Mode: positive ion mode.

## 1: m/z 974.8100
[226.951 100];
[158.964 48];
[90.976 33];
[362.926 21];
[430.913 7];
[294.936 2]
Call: Reads as salt cluster ion (C14H10O24F6Na13+). Observed at 12.7 min.

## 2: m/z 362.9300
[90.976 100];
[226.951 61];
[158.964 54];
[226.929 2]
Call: Reads as inorganic or metal-containing ion. Observed at 12.6 min.

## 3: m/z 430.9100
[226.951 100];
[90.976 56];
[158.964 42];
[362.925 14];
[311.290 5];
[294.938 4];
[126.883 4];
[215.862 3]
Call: Reads as inorganic or metal-containing ion. Observed at 12.7 min.

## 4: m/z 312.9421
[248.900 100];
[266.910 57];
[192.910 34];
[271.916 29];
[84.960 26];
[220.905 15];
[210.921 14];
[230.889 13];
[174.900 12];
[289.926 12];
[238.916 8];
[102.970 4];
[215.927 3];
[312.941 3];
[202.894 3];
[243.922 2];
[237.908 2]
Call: Reads as inorganic or metal-containing ion. Observed at 12.8 min.

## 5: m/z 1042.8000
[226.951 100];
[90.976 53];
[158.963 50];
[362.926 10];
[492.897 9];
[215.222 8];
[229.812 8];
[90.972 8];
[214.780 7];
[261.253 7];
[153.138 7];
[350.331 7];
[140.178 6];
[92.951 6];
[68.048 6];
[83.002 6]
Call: Reads as salt cluster ion (C15H11O26F6Na14+). Observed at 12.7 min.

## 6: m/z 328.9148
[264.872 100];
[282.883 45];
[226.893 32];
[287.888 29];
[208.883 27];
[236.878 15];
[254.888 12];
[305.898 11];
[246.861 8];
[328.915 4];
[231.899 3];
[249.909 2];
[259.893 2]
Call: Reads as inorganic or metal-containing ion. Observed at 12.8 min.

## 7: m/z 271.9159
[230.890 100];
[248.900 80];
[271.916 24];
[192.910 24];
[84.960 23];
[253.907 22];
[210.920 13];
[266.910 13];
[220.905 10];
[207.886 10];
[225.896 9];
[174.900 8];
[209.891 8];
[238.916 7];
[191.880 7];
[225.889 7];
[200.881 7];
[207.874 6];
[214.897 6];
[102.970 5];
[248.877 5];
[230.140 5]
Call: Reads as inorganic or metal-containing ion. Observed at 12.8 min.

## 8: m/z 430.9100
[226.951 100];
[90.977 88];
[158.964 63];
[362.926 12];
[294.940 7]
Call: Reads as inorganic or metal-containing ion. Observed at 12.7 min.

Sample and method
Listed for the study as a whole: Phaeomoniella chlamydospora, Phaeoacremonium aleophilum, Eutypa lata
Acquired on: Q Exactive
Study design: Non-targeted metabolomics of extracts from cultures of grapevine trunk disease fungi, aimed at detecting siderophores. Runs include culture extracts, blanks and pooled QC samples.
Material: fungal culture extract
Project: Fungal Siderophores
